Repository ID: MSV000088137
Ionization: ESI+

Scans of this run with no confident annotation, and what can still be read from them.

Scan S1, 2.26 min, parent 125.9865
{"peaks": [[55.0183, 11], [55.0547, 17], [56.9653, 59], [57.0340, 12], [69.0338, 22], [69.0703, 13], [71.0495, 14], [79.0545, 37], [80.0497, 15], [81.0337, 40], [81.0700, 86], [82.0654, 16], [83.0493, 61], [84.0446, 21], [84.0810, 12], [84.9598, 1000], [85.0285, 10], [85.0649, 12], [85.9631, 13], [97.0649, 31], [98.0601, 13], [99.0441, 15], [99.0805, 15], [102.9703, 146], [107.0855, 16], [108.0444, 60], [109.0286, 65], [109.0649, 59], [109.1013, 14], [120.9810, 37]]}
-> Likely calcium adduct ion: CaC3H4NO2+.

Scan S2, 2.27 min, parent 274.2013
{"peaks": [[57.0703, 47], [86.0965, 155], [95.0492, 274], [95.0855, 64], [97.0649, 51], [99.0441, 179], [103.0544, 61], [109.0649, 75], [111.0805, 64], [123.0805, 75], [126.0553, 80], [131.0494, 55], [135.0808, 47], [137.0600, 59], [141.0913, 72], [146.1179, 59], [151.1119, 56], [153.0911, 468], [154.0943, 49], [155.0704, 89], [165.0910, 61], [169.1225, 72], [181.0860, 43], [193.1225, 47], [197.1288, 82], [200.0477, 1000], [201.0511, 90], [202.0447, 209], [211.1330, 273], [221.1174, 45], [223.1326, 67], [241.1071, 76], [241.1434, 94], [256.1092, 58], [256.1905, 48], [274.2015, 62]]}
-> Tentative composition C14H28NO4+. This scan alone may not settle the call. Much of the strong signal is not assigned to this ion.

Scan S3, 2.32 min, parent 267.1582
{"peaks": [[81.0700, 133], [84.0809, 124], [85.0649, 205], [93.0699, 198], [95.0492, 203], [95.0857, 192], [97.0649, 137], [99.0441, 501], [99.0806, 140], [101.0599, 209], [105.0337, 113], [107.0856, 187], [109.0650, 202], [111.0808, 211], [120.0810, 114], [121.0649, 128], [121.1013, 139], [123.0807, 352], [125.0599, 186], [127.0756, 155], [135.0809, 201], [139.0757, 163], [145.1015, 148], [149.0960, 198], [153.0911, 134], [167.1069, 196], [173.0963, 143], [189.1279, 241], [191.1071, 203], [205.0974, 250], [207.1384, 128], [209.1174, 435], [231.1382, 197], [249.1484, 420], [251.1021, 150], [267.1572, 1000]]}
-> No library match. No formula scored well. Mass differences fit H2O to 249.1484, 2 H2O to 231.1382, C2H4O2 to 207.1384, C6H10O4 to 121.1013. Low-mass fragments fit 149.0960 C10H13O+, 145.1015 C11H13+, 135.0809 C9H11O+, 127.0756 C7H11O2+, 125.0599 C7H9O2+, 123.0807 C8H11O+, 121.1013 C9H13+, 121.0649 C8H9O+, 120.0810 C8H10N+, 111.0808 C7H11O+, 109.0650 C7H9O+, 107.0856 C8H11+, 101.0599 C5H9O2+, 99.0806 C6H11O+, 99.0441 C5H7O2+, 97.0649 C6H9O+, 95.0857 C7H11+, 95.0492 C6H7O+, 93.0699 C7H9+, 85.0649 C5H9O+, 84.0809 C5H10N+, 81.0700 C6H9+. Often a marker: 120.0810 (phenylalanine immonium), 84.0809 (lysine or pipecolate immonium); isomers are possible.

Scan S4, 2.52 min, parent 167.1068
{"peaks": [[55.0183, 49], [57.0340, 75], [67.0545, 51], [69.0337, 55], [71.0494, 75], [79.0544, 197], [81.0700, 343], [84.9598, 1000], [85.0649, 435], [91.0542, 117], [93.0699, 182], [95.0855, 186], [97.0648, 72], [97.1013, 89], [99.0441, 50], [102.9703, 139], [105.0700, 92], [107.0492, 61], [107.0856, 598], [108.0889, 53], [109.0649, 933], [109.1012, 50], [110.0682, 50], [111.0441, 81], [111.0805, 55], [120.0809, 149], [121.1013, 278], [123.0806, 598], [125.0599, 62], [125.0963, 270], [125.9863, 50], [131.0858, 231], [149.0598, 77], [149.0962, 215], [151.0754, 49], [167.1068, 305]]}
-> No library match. No formula scored well. Mass differences fit 2 H2O to 131.0858, C2H2O to 125.0963, CH2O2 to 121.1013, C2H4O2 to 107.0856. Low-mass fragments fit 149.0962 C10H13O+, 125.0963 C8H13O+, 125.0599 C7H9O2+, 123.0806 C8H11O+, 121.1013 C9H13+, 120.0809 C8H10N+, 111.0805 C7H11O+, 111.0441 C6H7O2+, 109.1012 C8H13+, 109.0649 C7H9O+, 107.0856 C8H11+, 107.0492 C7H7O+, 105.0700 C8H9+, 99.0441 C5H7O2+, 97.1013 C7H13+, 97.0648 C6H9O+, 95.0855 C7H11+, 93.0699 C7H9+, 91.0542 C7H7+, 85.0649 C5H9O+, 81.0700 C6H9+, 79.0544 C6H7+, 71.0494 C4H7O+, 69.0337 C4H5O+, 67.0545 C5H7+, 57.0340 C3H5O+.

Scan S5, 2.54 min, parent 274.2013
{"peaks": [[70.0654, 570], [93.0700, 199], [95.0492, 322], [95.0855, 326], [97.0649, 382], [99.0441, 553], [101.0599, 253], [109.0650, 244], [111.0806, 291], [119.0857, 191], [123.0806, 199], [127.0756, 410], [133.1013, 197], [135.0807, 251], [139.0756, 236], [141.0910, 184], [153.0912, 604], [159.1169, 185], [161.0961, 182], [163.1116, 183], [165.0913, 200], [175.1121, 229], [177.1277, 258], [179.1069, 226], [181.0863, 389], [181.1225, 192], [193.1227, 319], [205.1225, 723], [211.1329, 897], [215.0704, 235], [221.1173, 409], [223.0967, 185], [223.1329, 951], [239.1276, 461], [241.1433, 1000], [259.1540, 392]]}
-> Tentative composition C14H28NO4+. This scan alone may not settle the call.
Assigned peaks: 211.1329 = C12H19O3+ (loss of C2H9NO); 193.1227 = C12H17O2+ (loss of C2H11NO2); 181.1225 = C11H17O2+ (loss of C3H11NO2); 179.1069 = C11H15O2+ (loss of C3H13NO2); 177.1277 = C12H17O+ (loss of C2H11NO3); 175.1121 = C12H15O+ (loss of C2H13NO3); 163.1116 = C11H15O+; 161.0961 = C11H13O+; 159.1169 = C12H15+; 141.0910 = C8H13O2+; 139.0756 = C8H11O2+; 135.0807 = C9H11O+; 133.1013 = C10H13+; 127.0756 = C7H11O2+; 123.0806 = C8H11O+; 119.0857 = C9H11+; 111.0806 = C7H11O+; 109.0650 = C7H9O+; 101.0599 = C5H9O2+; 99.0441 = C5H7O2+; 97.0649 = C6H9O+; 95.0855 = C7H11+; 95.0492 = C6H7O+; 93.0700 = C7H9+; 70.0654 = C4H8N+

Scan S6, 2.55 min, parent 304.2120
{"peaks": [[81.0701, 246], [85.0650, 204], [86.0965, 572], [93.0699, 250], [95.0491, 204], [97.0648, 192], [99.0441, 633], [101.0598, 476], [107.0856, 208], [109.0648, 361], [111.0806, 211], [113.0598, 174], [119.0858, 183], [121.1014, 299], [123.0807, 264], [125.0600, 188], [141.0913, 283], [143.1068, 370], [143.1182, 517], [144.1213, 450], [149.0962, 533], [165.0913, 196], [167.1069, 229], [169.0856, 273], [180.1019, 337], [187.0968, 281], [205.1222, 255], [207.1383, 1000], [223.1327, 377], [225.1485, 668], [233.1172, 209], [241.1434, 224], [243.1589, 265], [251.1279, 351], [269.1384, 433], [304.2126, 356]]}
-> Tentative composition C15H30NO5+.
Assigned peaks: 304.2126 = C15H30NO5+ (precursor); 243.1589 = C13H23O4+ (loss of C2H7NO); 241.1434 = C13H21O4+ (loss of C2H9NO); 225.1485 = C13H21O3+ (loss of C2H9NO2); 223.1327 = C13H19O3+ (loss of C2H11NO2); 207.1383 = C13H19O2+ (loss of C2H11NO3); 205.1222 = C13H17O2+ (loss of C2H13NO3); 187.0968 = C9H15O4+; 167.1069 = C10H15O2+; 165.0913 = C10H13O2+; 149.0962 = C10H13O+; 143.1068 = C8H15O2+; 141.0913 = C8H13O2+; 125.0600 = C7H9O2+; 123.0807 = C8H11O+; 121.1014 = C9H13+; 119.0858 = C9H11+; 113.0598 = C6H9O2+; 111.0806 = C7H11O+; 109.0648 = C7H9O+; 107.0856 = C8H11+; 101.0598 = C5H9O2+; 99.0441 = C5H7O2+; 97.0648 = C6H9O+; 95.0491 = C6H7O+; 93.0699 = C7H9+; 85.0650 = C5H9O+; 81.0701 = C6H9+

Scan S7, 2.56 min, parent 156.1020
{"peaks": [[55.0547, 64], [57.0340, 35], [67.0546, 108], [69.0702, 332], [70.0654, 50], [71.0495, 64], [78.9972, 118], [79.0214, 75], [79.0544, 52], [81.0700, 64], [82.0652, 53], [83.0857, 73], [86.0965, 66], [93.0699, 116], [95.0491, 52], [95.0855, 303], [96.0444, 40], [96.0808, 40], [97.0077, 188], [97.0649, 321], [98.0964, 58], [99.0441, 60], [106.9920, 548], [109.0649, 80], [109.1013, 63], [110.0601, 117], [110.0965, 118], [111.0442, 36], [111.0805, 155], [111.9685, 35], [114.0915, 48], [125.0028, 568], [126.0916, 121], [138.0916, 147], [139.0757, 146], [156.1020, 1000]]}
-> C8H14NO2+; most likely C8H13NO2 as [M+H]+. No structure assigned.
Assigned peaks: 156.1020 = C8H14NO2+ (precursor); 139.0757 = C8H11O2+ (loss of NH3); 138.0916 = C8H12NO+ (loss of H2O); 126.0916 = C7H12NO+ (loss of CH2O); 114.0915 = C6H12NO+ (loss of C2H2O); 111.0805 = C7H11O+ (loss of CH3NO); 111.0442 = C6H7O2+ (loss of C2H7N); 110.0965 = C7H12N+ (loss of CH2O2); 110.0601 = C6H8NO+ (loss of C2H6O); 109.0649 = C7H9O+ (loss of CH5NO); 99.0441 = C5H7O2+ (loss of C3H7N); 98.0964 = C6H12N+ (loss of C2H2O2); 97.0649 = C6H9O+ (loss of C2H5NO); 96.0808 = C6H10N+ (loss of C2H4O2); 96.0444 = C5H6NO+ (loss of C3H8O); 95.0855 = C7H11+ (loss of CH3NO2); 95.0491 = C6H7O+ (loss of C2H7NO); 93.0699 = C7H9+ (loss of CH5NO2); 86.0965 = C5H12N+ (loss of C3H2O2); 83.0857 = C6H11+ (loss of C2H3NO2); 82.0652 = C5H8N+ (loss of C3H6O2); 81.0700 = C6H9+ (loss of C2H5NO2); 79.0544 = C6H7+ (loss of C2H7NO2); 71.0495 = C4H7O+ (loss of C4H7NO); 70.0654 = C4H8N+ (loss of C4H6O2); 69.0702 = C5H9+ (loss of C3H5NO2); 67.0546 = C5H7+ (loss of C3H7NO2); 57.0340 = C3H5O+ (loss of C5H9NO); 55.0547 = C4H7+

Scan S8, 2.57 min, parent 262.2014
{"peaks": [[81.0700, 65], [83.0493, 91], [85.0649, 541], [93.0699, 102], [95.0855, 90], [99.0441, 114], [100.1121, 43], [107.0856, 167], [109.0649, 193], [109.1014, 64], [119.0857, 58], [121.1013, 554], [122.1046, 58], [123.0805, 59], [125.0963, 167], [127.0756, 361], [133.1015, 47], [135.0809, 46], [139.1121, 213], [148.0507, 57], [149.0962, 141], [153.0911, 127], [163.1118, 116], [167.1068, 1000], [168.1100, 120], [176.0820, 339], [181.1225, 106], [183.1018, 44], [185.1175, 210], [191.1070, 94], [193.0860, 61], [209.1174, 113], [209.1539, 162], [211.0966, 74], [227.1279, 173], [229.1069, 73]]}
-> C13H28NO4+; most likely C13H24O4 as [M+NH4]+. No structure assigned.
Assigned peaks: 209.1539 = C13H21O2+ (loss of 2 H2O + NH3); 185.1175 = C10H17O3+ (loss of C3H11NO); 181.1225 = C11H17O2+ (loss of C2H11NO2); 167.1068 = C10H15O2+ (loss of C3H13NO2); 163.1118 = C11H15O+ (loss of C2H13NO3); 149.0962 = C10H13O+; 139.1121 = C9H15O+; 135.0809 = C9H11O+; 133.1015 = C10H13+; 127.0756 = C7H11O2+; 125.0963 = C8H13O+; 123.0805 = C8H11O+; 121.1013 = C9H13+; 119.0857 = C9H11+; 109.1014 = C8H13+; 109.0649 = C7H9O+; 107.0856 = C8H11+; 99.0441 = C5H7O2+; 95.0855 = C7H11+; 93.0699 = C7H9+; 85.0649 = C5H9O+; 83.0493 = C5H7O+; 81.0700 = C6H9+
